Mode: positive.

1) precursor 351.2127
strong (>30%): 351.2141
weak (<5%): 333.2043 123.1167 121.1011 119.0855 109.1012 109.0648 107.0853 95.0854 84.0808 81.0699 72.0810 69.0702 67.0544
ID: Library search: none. Formula candidates: C15H31N2O7+ (92% of fragment height). If right, neutral C15H30N2O7, [M+H]+. Under C15H31N2O7+: peaks explained: 333.2043 C15H29N2O6+, 123.1167 C9H15+, 121.1011 C9H13+, 119.0855 C9H11+, 109.1012 C8H13+, 109.0648 C7H9O+, 107.0853 C8H11+, 95.0854 C7H11+, 84.0808 C5H10N+, 81.0699 C6H9+, 72.0810 C4H10N+, 69.0702 C5H9+, 67.0544 C5H7+. Losses from the precursor: H2O to 333.2043. Observed at 3.7 min.

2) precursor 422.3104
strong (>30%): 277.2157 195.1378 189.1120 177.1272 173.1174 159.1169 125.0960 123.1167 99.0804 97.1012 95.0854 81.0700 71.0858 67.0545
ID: Probably MG 18:1;O3, C21H40O7, as [M+NH4]+. Observed at 3.7 min.
Peak formulas, by exact mass: 67.0545 C5H7+ | 71.0858 C5H11+ | 81.0700 C6H9+ | 95.0854 C7H11+ | 97.1012 C7H13+ | 99.0804 C6H11O+ | 123.1167 C9H15+ | 125.0960 C8H13O+ | 159.1169 C12H15+ | 173.1174 C9H17O3+ | 177.1272 C12H17O+ | 189.1120 C9H17O4+ | 195.1378 C12H19O2+ | 277.2157 C18H29O2+

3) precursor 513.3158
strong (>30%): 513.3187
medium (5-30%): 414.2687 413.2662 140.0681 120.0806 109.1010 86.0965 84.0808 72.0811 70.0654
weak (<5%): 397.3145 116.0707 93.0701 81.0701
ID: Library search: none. No formula scored well. By mass alone: 116.0707 C5H10NO2+, 109.1010 C8H13+, 93.0701 C7H9+, 86.0965 C5H12N+, 84.0808 C5H10N+, 81.0701 C6H9+, 72.0811 C4H10N+, 70.0654 C4H8N+. Possible markers: 86.0965 (leucine or isoleucine immonium), 84.0808 (lysine or pipecolate immonium), 70.0654 (proline immonium). Observed at 3.7 min.

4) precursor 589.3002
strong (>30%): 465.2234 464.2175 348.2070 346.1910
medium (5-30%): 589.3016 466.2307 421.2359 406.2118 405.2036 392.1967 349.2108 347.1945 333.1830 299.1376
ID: Likely formula C33H40N4O6 ([M+H]+, ion C33H41N4O6+). Observed at 3.7 min.
Chance of each structure for C33H40N4O6 [M+H]+: CC=C1C(=CC2=NC(=Cc3[nH]c(CC4NC(=O)C(CC)=C4C)c(C)c3CCC(=O)O)C(CCC(=O)O)=C2C)NC(=O)C1C (in silico) 0.10 | none of these 0.90
Peak formulas, by exact mass: 299.1376 C17H19N2O3+ | 346.1910 C22H24N3O+ | 348.2070 C22H26N3O+ | 392.1967 C23H26N3O3+ | 406.2118 C24H28N3O3+ | 464.2175 C26H30N3O5+ | 465.2234 C28H33O6+ | 466.2307 C26H32N3O5+ | 589.3016 precursor

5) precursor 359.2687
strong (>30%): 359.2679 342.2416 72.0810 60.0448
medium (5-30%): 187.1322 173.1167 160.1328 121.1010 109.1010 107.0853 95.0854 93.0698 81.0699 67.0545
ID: Best ion formula, uncertain: C22H35N2O2+. Observed at 3.7 min.
Peak formulas, by exact mass: 60.0448 C2H6NO+ | 67.0545 C5H7+ | 72.0810 C4H10N+ | 81.0699 C6H9+ | 93.0698 C7H9+ | 95.0854 C7H11+ | 107.0853 C8H11+ | 109.1010 C8H13+ | 121.1010 C9H13+ | 160.1328 C8H18NO2+ | 342.2416 C22H32NO2+ (NH3 lost) | 359.2679 precursor

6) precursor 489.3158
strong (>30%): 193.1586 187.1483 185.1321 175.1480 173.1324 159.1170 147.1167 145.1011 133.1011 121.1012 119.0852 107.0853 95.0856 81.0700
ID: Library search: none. Formula candidates: C24H45N2O8+ (96% of fragment height). By mass alone: 173.1324 C13H17+, 159.1170 C12H15+, 147.1167 C11H15+, 145.1011 C11H13+, 133.1011 C10H13+, 121.1012 C9H13+, 119.0852 C9H11+, 107.0853 C8H11+, 95.0856 C7H11+, 81.0700 C6H9+. Observed at 3.7 min.

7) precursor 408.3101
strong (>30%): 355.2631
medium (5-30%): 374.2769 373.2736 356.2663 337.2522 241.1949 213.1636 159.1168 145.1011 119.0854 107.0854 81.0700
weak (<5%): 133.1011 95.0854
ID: Tentatively 7alpha-hydroxy-3-oxo-5beta-cholan-24-oate, CC(CCC(=O)O)C1CCC2C3C(O)CC4CC(=O)CCC4(C)C3CCC12C or a related isomer (C24H38O4, [M+NH4]+). Class: Steroids and steroid derivatives. Observed at 3.7 min.
Chance of each structure for C24H38O4 [M+NH4]+: Apocholic acid, CC(CCC(=O)O)C1CCC2=C3CCC4CC(O)CCC4(C)C3CC(O)C21C 0.30 | 7alpha-hydroxy-3-oxo-5beta-cholan-24-oate, CC(CCC(=O)O)C1CCC2C3C(O)CC4CC(=O)CCC4(C)C3CCC12C 0.12 | none of these 0.58
Peak formulas, by exact mass: 81.0700 C6H9+ | 95.0854 C7H11+ | 107.0854 C8H11+ | 119.0854 C9H11+ | 133.1011 C10H13+ | 145.1011 C11H13+ | 159.1168 C12H15+ | 213.1636 C16H21+ | 337.2522 C24H33O+ (H9NO3 lost) | 355.2631 C24H35O2+ (2 H2O + NH3 lost) | 373.2736 C24H37O3+ (H2O + NH3 lost)

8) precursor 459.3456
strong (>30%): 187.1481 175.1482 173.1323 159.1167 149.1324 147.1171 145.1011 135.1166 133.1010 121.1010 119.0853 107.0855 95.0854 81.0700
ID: Likely formula C29H46O4 ([M+H]+, ion C29H47O4+). Observed at 3.8 min.
Peak formulas, by exact mass: 81.0700 C6H9+ | 95.0854 C7H11+ | 107.0855 C8H11+ | 119.0853 C9H11+ | 121.1010 C9H13+ | 133.1010 C10H13+ | 135.1166 C10H15+ | 145.1011 C11H13+ | 147.1171 C11H15+ | 149.1324 C11H17+ | 159.1167 C12H15+ | 173.1323 C13H17+ | 175.1482 C13H19+ | 187.1481 C14H19+

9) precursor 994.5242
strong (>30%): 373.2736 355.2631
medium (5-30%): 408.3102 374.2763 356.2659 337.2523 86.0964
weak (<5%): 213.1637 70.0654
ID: Best ion formula, uncertain: C48H84NO16S2+. Another ion of the same compound would help confirm this. Observed at 3.8 min.
Peak formulas, by exact mass: 70.0654 C4H8N+ | 86.0964 C5H12N+ | 337.2523 C24H33O+ | 355.2631 C24H35O2+ | 373.2736 C24H37O3+ | 408.3102 C24H42NO4+

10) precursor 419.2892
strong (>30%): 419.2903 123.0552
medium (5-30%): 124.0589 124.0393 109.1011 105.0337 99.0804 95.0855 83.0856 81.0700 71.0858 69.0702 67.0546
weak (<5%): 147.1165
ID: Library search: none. Formula candidates: C24H39N2O4+ (95% of fragment height). By mass alone: 109.1011 C8H13+, 95.0855 C7H11+, 83.0856 C6H11+, 81.0700 C6H9+, 71.0858 C5H11+, 69.0702 C5H9+, 67.0546 C5H7+. Observed at 3.8 min.

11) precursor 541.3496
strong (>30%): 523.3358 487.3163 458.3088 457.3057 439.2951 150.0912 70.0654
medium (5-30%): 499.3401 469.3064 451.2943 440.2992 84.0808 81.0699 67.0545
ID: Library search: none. Formula candidates: C28H49N2O8+ (100% of fragment height). Losses from the precursor: C2H2O to 499.3401, 3 H2O to 487.3163. By mass alone: 84.0808 C5H10N+, 81.0699 C6H9+, 70.0654 C4H8N+, 67.0545 C5H7+. Possible markers: 84.0808 (lysine or pipecolate immonium), 70.0654 (proline immonium). Observed at 3.8 min.

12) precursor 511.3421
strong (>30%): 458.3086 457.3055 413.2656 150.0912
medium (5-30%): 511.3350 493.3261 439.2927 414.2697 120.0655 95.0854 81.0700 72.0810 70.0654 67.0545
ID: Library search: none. No formula scored well. By mass alone: 95.0854 C7H11+, 81.0700 C6H9+, 72.0810 C4H10N+, 70.0654 C4H8N+, 67.0545 C5H7+. Observed at 3.8 min.

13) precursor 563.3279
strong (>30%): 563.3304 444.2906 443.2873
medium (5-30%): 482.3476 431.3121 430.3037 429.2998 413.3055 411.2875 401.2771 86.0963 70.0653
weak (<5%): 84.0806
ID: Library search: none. No formula scored well. Losses from the precursor: C6H10O5 to 401.2771. By mass alone: 86.0963 C5H12N+, 70.0653 C4H8N+. Observed at 3.8 min.

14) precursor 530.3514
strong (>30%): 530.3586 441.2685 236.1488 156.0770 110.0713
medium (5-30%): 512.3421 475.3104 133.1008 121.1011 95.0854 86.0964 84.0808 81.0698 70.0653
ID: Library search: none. Formula candidates: C24H52NO11+ (93% of fragment height); C28H52NO6S+ (93% of fragment height). Losses from the precursor: H2O to 512.3421. By mass alone: 133.1008 C10H13+, 121.1011 C9H13+, 95.0854 C7H11+, 86.0964 C5H12N+, 84.0808 C5H10N+, 81.0698 C6H9+, 70.0653 C4H8N+. Possible markers: 86.0964 (leucine or isoleucine immonium), 84.0808 (lysine or pipecolate immonium), 70.0653 (proline immonium). Observed at 3.8 min.

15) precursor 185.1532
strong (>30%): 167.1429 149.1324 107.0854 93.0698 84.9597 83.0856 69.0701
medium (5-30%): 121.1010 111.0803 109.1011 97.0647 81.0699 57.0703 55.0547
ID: [M+H]+ of C11H20O2; probably delta-Undecalactone, CCCCCCC1CCCC(=O)O1 or a near isomer. Observed at 3.8 min.
Chance of each structure: delta-Undecalactone, CCCCCCC1CCCC(=O)O1 as [M+H]+ 0.31 | 11-hydroxyundecanoic acid, O=C(O)CCCCCCCCCCO as [M+H-H2O]+ 0.06 | CCCCCCC1(C)CCC(=O)O1 as [M+H]+ 0.04 | none of these 0.59
Peak formulas, by exact mass: 55.0547 C4H7+ | 57.0703 C4H9+ | 69.0701 C5H9+ | 81.0699 C6H9+ | 83.0856 C6H11+ | 93.0698 C7H9+ (C4H12O2 lost) | 97.0647 C6H9O+ (C5H12O lost) | 107.0854 C8H11+ (C3H10O2 lost) | 109.1011 C8H13+ (C3H8O2 lost) | 111.0803 C7H11O+ (C4H10O lost) | 121.1010 C9H13+ (C2H8O2 lost) | 149.1324 C11H17+ (2 H2O lost) | 167.1429 C11H19O+ (H2O lost)

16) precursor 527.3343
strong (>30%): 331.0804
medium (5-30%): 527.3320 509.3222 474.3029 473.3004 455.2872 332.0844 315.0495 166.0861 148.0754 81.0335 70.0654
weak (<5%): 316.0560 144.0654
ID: Best ion formula, uncertain: C27H47N2O8+. A better scan would help confirm this. Much of the strong signal is not assigned to this ion. Observed at 3.8 min.

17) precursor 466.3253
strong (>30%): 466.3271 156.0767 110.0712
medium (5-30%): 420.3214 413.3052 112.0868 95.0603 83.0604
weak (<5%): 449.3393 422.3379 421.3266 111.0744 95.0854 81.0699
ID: Best ion formula, uncertain: C25H44N3O5+. Observed at 3.8 min.
Chance of each structure for C25H43N3O5 [M+H]+: O=C(O)CCCCCCCCCCCCCCCCCC(=O)NC(Cc1cnc[nH]1)C(=O)O (in silico) 0.10 | none of these 0.90
Peak formulas, by exact mass: 83.0604 C4H7N2+ | 95.0603 C5H7N2+ | 95.0854 C7H11+ | 110.0712 C5H8N3+ | 112.0868 C5H10N3+ | 156.0767 C6H10N3O2+ | 420.3214 C24H42N3O3+ (CH2O2 lost) | 422.3379 C24H44N3O3+ (CO2 lost) | 466.3271 precursor

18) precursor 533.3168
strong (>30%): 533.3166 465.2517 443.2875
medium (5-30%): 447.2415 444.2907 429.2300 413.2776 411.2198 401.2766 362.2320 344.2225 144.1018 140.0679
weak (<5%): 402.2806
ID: Best ion formula, uncertain: C27H49O8S+. Another ion of the same compound would help confirm this. Observed at 3.9 min.

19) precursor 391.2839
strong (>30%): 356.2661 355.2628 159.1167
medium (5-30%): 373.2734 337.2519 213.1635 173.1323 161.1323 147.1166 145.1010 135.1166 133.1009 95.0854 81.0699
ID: [M+H-H2O]+ of C24H40O5; probably cholic acid, CC(CCC(=O)O)C1CCC2C3C(O)CC4CC(O)CCC4(C)C3CC(O)C12C or a near isomer. Class: Steroids and steroid derivatives. Observed at 3.9 min.
Chance of each structure: cholic acid, CC(CCC(=O)O)C1CCC2C3C(O)CC4CC(O)CCC4(C)C3CC(O)C12C as [M+H-H2O]+ 0.35 | CC(CCC(=O)O)C1CCC2C3CCC4CC(O)CCC4(C)C34OC4CC12C as [M+H]+ 0.04 | 3beta-Hydroxy-11-oxo-5beta-cholan-24-oic Acid, CC(CCC(=O)O)C1CCC2C3CCC4CC(O)CCC4(C)C3C(=O)CC12C as [M+H]+ 0.04 | CC(CCC(=O)O)C1CCC2C3C(O)CC4CC(O)CCC4(C)C3C(O)CC12C as [M+H-H2O]+ 0.04 | 3alpha,12alpha,15alpha-Trihydroxy-5beta-cholan-24-oic Acid, CC(CCC(=O)O)C1CC(O)C2C3CCC4CC(O)CCC4(C)C3CC(O)C12C as [M+H-H2O]+ 0.04 | none of these 0.49
Peak formulas, by exact mass: 81.0699 C6H9+ | 95.0854 C7H11+ | 133.1009 C10H13+ | 135.1166 C10H15+ | 145.1010 C11H13+ | 147.1166 C11H15+ | 159.1167 C12H15+ | 161.1323 C12H17+ | 173.1323 C13H17+ | 213.1635 C16H21+ | 337.2519 C24H33O+ (3 H2O lost) | 355.2628 C24H35O2+ (2 H2O lost) | 373.2734 C24H37O3+ (H2O lost)

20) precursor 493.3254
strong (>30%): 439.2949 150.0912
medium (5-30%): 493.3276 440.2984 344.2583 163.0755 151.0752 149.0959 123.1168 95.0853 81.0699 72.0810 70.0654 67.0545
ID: Best ion formula, uncertain: C27H45N2O6+. Observed at 3.9 min.
Peak formulas, by exact mass: 67.0545 C5H7+ | 70.0654 C4H8N+ | 72.0810 C4H10N+ | 81.0699 C6H9+ | 95.0853 C7H11+ | 123.1168 C9H15+ | 149.0959 C10H13O+ | 150.0912 C9H12NO+ | 151.0752 C9H11O2+ | 163.0755 C10H11O2+ | 344.2583 C22H34NO2+ | 439.2949 C27H39N2O3+ (3 H2O lost) | 493.3276 precursor

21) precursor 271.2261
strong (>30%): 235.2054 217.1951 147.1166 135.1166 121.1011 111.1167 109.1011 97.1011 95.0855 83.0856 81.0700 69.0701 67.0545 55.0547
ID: Composition C16H31O3+; not identified further. Class: Fatty Acyls. Observed at 3.9 min.
Peak formulas, by exact mass: 55.0547 C4H7+ | 67.0545 C5H7+ | 69.0701 C5H9+ | 81.0700 C6H9+ | 83.0856 C6H11+ | 95.0855 C7H11+ | 97.1011 C7H13+ | 109.1011 C8H13+ | 111.1167 C8H15+ | 121.1011 C9H13+ | 135.1166 C10H15+ | 147.1166 C11H15+ | 217.1951 C16H25+ (3 H2O lost) | 235.2054 C16H27O+ (2 H2O lost)

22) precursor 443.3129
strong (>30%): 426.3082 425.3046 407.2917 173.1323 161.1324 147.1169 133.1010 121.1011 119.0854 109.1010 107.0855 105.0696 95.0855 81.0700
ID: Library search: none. No formula scored well. Losses from the precursor: H2O to 425.3046, 2 H2O to 407.2917. By mass alone: 173.1323 C13H17+, 161.1324 C12H17+, 147.1169 C11H15+, 133.1010 C10H13+, 121.1011 C9H13+, 119.0854 C9H11+, 109.1010 C8H13+, 107.0855 C8H11+, 105.0696 C8H9+, 95.0855 C7H11+, 81.0700 C6H9+. Observed at 3.9 min.

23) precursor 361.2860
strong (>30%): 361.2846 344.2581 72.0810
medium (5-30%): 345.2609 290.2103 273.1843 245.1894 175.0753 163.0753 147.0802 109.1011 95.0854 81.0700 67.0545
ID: Best ion formula, uncertain: C22H37N2O2+. Observed at 3.9 min.
Peak formulas, by exact mass: 67.0545 C5H7+ | 72.0810 C4H10N+ | 81.0700 C6H9+ | 95.0854 C7H11+ | 109.1011 C8H13+ | 147.0802 C10H11O+ | 163.0753 C10H11O2+ | 175.0753 C11H11O2+ | 245.1894 C17H25O+ | 273.1843 C18H25O2+ (C4H12N2 lost) | 290.2103 C18H28NO2+ (C4H9N lost) | 344.2581 C22H34NO2+ (NH3 lost) | 361.2846 precursor

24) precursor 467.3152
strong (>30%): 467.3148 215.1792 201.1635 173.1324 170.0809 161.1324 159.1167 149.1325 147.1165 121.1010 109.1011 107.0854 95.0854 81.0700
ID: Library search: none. No formula scored well. By mass alone: 173.1324 C13H17+, 161.1324 C12H17+, 159.1167 C12H15+, 149.1325 C11H17+, 147.1165 C11H15+, 121.1010 C9H13+, 109.1011 C8H13+, 107.0854 C8H11+, 95.0854 C7H11+, 81.0700 C6H9+. Observed at 3.9 min.

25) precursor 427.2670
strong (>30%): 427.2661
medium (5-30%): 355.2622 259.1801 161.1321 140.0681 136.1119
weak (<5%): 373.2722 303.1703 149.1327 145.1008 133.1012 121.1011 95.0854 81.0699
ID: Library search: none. Formula candidates: C24H35N4O3+ (100% of fragment height). By mass alone: 161.1321 C12H17+, 149.1327 C11H17+, 145.1008 C11H13+, 136.1119 C9H14N+, 133.1012 C10H13+, 121.1011 C9H13+, 95.0854 C7H11+, 81.0699 C6H9+. Observed at 3.9 min.

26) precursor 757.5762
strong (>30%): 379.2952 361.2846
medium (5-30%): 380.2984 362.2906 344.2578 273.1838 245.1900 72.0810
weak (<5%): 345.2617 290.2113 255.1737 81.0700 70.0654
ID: Best ion formula, uncertain: C44H77N4O6+. Observed at 3.9 min.
Peak formulas, by exact mass: 70.0654 C4H8N+ | 72.0810 C4H10N+ | 81.0700 C6H9+ | 245.1900 C17H25O+ | 273.1838 C18H25O2+ | 344.2578 C22H34NO2+ | 361.2846 C22H37N2O2+ | 379.2952 C22H39N2O3+

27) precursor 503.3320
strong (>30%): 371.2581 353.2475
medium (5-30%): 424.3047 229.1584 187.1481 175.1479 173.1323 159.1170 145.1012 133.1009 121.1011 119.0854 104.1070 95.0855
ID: Best ion formula, uncertain: C30H47O6+. A better scan would help confirm this. Observed at 4.0 min.
Peak formulas, by exact mass: 95.0855 C7H11+ | 119.0854 C9H11+ | 121.1011 C9H13+ | 133.1009 C10H13+ | 145.1012 C11H13+ | 159.1170 C12H15+ | 173.1323 C13H17+ | 175.1479 C13H19+ | 187.1481 C14H19+ | 229.1584 C16H21O+ | 353.2475 C24H33O2+ | 371.2581 C24H35O3+

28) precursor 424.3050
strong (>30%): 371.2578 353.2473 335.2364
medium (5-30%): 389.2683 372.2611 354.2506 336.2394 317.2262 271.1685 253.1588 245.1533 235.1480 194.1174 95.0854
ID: [M+NH4]+ of C24H38O5; best candidate, uncertain: 7-Ketodeoxycholic acid, CC(CCC(=O)O)C1CCC2C3C(=O)CC4CC(O)CCC4(C)C3CC(O)C12C. Observed at 4.0 min.
Chance of each structure for C24H38O5 [M+NH4]+: 7-Ketodeoxycholic acid, CC(CCC(=O)O)C1CCC2C3C(=O)CC4CC(O)CCC4(C)C3CC(O)C12C 0.65 | none of these 0.35
Peak formulas, by exact mass: 95.0854 C7H11+ | 194.1174 C11H16NO2+ | 335.2364 C24H31O+ (H11NO4 lost) | 353.2473 C24H33O2+ (H9NO3 lost) | 371.2578 C24H35O3+ (2 H2O + NH3 lost) | 389.2683 C24H37O4+ (H2O + NH3 lost)

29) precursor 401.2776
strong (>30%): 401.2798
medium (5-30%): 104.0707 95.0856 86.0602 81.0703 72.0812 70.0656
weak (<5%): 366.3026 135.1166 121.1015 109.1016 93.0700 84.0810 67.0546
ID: Best ion formula, uncertain: C22H38N2NaO3+. Another ion of the same compound would help confirm this. Observed at 4.0 min.
Peak formulas, by exact mass: 67.0546 C5H7+ | 70.0656 C4H8N+ | 72.0812 C4H10N+ | 81.0703 C6H9+ | 84.0810 C5H10N+ | 86.0602 C4H8NO+ | 93.0700 C7H9+ | 95.0856 C7H11+ | 104.0707 C4H10NO2+ | 109.1016 C8H13+ | 121.1015 C9H13+ | 135.1166 C10H15+ | 401.2798 precursor

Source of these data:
Species: Mus musculus
Instrument: Q Exactive
Method: C18 UHPLC, Q Exactive, positive mode
Strain: C57BL/6N
Material: feces
Title: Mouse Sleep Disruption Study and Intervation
Tags: Sleep Disruption
MassIVE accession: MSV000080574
